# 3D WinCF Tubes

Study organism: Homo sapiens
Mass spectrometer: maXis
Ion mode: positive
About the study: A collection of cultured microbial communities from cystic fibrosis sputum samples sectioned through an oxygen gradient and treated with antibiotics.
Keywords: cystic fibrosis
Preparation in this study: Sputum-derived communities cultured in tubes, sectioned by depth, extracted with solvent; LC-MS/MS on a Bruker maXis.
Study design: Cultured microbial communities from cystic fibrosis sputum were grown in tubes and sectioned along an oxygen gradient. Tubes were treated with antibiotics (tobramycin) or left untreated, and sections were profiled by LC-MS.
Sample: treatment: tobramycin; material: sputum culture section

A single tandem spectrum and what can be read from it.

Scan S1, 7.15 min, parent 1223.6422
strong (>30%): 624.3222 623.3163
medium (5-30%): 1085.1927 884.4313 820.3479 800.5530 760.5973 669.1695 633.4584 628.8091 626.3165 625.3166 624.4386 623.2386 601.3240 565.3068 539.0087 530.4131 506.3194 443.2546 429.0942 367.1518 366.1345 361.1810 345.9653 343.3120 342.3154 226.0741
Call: Ion formula C54H106NaO24P2+; adduct and structure open. Another ion of the same compound would help confirm this. Some main peaks are unassigned, so the spectrum may be mixed.
